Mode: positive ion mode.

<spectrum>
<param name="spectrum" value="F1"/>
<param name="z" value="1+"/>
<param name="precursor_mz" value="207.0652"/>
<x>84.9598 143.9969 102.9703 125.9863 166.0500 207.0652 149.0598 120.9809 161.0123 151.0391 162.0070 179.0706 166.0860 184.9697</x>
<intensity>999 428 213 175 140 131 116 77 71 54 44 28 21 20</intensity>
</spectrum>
Probably not a sample metabolite as such: calcium adduct ion, CaC5H15N2O4+. (p = 0.87). Elutes at 2.3 min.

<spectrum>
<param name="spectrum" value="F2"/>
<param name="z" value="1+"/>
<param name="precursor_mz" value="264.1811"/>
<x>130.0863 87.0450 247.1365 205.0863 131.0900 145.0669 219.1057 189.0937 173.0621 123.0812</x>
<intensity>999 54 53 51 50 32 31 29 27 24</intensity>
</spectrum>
Tentative composition C12H26NO5+. (p = 0.61). Elutes at 2.3 min.
Annotated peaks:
  87.0450 = C4H7O2+
  130.0863 = C6H12NO2+

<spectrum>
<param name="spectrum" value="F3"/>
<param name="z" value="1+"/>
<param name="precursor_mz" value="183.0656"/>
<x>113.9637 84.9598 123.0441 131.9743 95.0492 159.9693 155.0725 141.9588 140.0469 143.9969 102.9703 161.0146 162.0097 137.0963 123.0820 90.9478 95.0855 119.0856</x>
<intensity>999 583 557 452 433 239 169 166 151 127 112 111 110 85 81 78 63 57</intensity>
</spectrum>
C9H11O4+; most likely C9H10O4 as [M+H]+. No structure assigned. Much of the strong signal is not assigned to this ion. Elutes at 2.3 min.

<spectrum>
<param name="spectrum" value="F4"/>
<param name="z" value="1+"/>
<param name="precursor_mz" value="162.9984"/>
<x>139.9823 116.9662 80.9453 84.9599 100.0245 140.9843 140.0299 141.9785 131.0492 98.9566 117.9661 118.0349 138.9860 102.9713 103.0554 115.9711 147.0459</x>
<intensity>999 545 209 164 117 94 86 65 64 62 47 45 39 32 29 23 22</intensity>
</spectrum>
Reads as inorganic or metal-containing ion. (p = 0.80). Elutes at 2.2 min.

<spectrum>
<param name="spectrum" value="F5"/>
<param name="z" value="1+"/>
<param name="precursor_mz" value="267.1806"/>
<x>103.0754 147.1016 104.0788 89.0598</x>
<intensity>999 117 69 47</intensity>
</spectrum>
Likely 2,5,8,11,14,17-Hexaoxaoctadecane, COCCOCCOCCOCCOCCOC (C12H26O6, [M+H]+). Class: Organooxygen compounds. (p = 0.73). Elutes at 2.2 min.
Possible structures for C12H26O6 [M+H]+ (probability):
  2,5,8,11,14,17-Hexaoxaoctadecane, COCCOCCOCCOCCOCCOC 0.73
  not listed 0.27
Annotated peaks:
  89.0598 = C4H9O2+ from *COCCOC
  103.0754 = C5H11O2+ from *CCOCCOC
  147.1016 = C7H15O3+ from *CCOCCOCCOC

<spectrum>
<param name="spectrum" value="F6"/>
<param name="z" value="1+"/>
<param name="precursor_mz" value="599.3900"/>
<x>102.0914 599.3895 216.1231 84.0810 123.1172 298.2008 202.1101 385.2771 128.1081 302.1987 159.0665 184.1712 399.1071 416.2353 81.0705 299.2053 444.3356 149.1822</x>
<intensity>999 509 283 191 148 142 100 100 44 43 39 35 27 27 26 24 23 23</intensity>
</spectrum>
Low-mass fragments fit 123.1172 C9H15+, 84.0810 C5H10N+. Formula: undetermined. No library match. Elutes at 2.2 min.

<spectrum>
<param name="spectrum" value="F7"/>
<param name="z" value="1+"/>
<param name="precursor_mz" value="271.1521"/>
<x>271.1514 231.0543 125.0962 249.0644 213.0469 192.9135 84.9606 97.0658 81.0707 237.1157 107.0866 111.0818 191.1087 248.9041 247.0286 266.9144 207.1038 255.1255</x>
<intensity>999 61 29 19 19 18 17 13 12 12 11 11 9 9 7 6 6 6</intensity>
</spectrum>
Reads as inorganic or metal-containing ion. This scan alone may not settle the call. (p = 0.78). Elutes at 2.3 min.

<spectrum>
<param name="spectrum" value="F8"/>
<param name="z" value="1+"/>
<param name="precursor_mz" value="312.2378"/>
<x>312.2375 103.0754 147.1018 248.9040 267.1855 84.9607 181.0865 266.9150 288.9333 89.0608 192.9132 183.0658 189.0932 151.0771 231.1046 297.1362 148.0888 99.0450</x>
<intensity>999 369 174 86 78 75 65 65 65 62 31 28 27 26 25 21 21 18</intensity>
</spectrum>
Low-mass fragments fit 99.0450 C5H7O2+, 89.0608 C4H9O2+. Formula: undetermined. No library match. Elutes at 2.2 min.

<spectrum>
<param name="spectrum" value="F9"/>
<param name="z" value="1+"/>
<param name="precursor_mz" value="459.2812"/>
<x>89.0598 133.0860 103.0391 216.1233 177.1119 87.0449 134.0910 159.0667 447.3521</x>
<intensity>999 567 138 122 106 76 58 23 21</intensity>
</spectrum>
Likely decaethylene glycol, OCCOCCOCCOCCOCCOCCOCCOCCOCCOCCO (C20H42O11, [M+H]+). Class: Organooxygen compounds. (p = 0.89). Elutes at 2.2 min.
Possible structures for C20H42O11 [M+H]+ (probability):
  decaethylene glycol, OCCOCCOCCOCCOCCOCCOCCOCCOCCOCCO 0.89
  not listed 0.11
Annotated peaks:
  87.0449 = C4H7O2+
  89.0598 = C4H9O2+ from *CCOCCO
  103.0391 = C4H7O3+
  133.0860 = C6H13O3+ from *CCOCCOCCO
  177.1119 = C8H17O4+ from *CCOCCOCCOCCO

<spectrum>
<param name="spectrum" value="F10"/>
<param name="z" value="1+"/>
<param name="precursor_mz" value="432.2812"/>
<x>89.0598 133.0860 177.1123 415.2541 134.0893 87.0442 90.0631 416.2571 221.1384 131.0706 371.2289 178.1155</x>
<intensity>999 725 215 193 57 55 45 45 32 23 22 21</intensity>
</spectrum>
Likely Nonaethylene glycol, OCCOCCOCCOCCOCCOCCOCCOCCOCCO (C18H38O10, [M+NH4]+). Class: Organooxygen compounds. (p = 0.88). Elutes at 2.1 min.
Possible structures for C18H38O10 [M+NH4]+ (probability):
  Nonaethylene glycol, OCCOCCOCCOCCOCCOCCOCCOCCOCCO 0.88
  not listed 0.12
Annotated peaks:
  87.0442 = C4H7O2+
  89.0598 = C4H9O2+ from *CCOCCO
  133.0860 = C6H13O3+ from *CCOCCOCCO
  177.1123 = C8H17O4+ from *CCOCCOCCOCCO
  415.2541 = C18H39O10+

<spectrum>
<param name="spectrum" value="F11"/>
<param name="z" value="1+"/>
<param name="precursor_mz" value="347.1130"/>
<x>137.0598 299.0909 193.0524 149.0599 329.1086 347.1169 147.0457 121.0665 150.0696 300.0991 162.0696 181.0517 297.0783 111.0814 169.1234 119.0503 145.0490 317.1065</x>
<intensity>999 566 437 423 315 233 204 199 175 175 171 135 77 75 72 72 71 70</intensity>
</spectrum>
The ion is C18H19O7+. (p = 1.00). Elutes at 2.1 min.
Possible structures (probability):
  guaiacylglycerol-beta-vanillic acid ether, COc1cc(C(O)C(CO)Oc2ccc(C(=O)O)cc2OC)ccc1O as [M+H-H2O]+ 0.27
  COc1cc(C2Oc3cc(C=O)cc(OC)c3OC2CO)ccc1O as [M+H]+ 0.05
  COc1cc(C2Oc3c(OC)cc(C(=O)O)cc3C2CO)ccc1O as [M+H]+ 0.05
  not listed 0.63
Annotated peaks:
  111.0814 = C7H11O+
  119.0503 = C8H7O+
  137.0598 = C8H9O2+
  145.0490 = C6H9O4+
  149.0599 = C9H9O2+
  297.0783 = C17H13O5+
  299.0909 = C17H15O5+

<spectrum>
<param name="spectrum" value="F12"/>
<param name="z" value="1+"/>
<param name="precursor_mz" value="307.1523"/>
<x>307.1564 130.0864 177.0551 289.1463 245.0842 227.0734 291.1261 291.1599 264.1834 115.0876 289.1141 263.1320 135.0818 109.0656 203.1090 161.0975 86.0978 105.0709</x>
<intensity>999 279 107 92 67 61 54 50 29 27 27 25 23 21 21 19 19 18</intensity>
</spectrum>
Low-mass fragments fit 135.0818 C9H11O+, 115.0876 C5H11N2O+, 109.0656 C7H9O+, 105.0709 C8H9+. Formula: undetermined. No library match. Elutes at 2.3 min.

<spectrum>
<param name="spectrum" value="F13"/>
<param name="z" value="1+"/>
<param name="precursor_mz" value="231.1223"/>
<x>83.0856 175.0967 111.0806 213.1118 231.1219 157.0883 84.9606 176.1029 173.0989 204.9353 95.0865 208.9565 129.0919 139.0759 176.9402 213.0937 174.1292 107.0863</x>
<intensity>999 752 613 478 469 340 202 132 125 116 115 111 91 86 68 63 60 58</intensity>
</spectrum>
The ion is C11H19O5+. This scan alone may not settle the call. (p = 0.97). Elutes at 2.2 min.
Possible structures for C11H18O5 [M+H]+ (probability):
  8-(oxiran-2-ylmethoxy)-8-oxooctanoic acid, O=C(O)CCCCCCC(=O)OCC1CO1 0.22
  O=C1CCCCCCC(=O)OC(CO)CO1 (in silico) 0.03
  not listed 0.75
Annotated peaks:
  83.0856 = C6H11+
  95.0865 = C7H11+
  107.0863 = C8H11+
  111.0806 = C7H11O+
  129.0919 = C7H13O2+
  139.0759 = C8H11O2+
  175.0967 = C8H15O4+
  213.1118 = C11H17O4+
  231.1219 = precursor

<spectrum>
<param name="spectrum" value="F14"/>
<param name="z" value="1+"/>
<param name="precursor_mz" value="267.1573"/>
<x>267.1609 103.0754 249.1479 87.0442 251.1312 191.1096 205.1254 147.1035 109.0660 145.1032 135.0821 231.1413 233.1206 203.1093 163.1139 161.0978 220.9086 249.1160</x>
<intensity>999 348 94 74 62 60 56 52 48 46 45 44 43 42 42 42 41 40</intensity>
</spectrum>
Tentative composition C15H23O4+. This scan alone may not settle the call. Elutes at 2.2 min.

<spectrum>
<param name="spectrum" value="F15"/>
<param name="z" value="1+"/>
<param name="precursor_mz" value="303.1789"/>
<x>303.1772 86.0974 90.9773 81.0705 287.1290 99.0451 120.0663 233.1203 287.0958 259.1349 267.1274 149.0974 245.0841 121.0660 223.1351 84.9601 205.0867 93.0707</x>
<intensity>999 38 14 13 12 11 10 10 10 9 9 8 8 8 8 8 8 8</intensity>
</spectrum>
Low-mass fragments fit 149.0974 C10H13O+, 121.0660 C8H9O+, 99.0451 C5H7O2+, 93.0707 C7H9+, 86.0974 C5H12N+, 81.0705 C6H9+. Formula: undetermined. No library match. Elutes at 2.3 min.

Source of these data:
Sample origin: Zea mays with Bacillus subtilis
Acquired on: Q-Exactive
Preparation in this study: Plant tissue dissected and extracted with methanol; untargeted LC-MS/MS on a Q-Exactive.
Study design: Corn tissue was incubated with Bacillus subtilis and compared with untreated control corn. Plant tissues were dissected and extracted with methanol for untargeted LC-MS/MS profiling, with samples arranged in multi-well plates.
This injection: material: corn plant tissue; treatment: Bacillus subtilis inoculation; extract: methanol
Project: Corn-Bacillus Interaction V
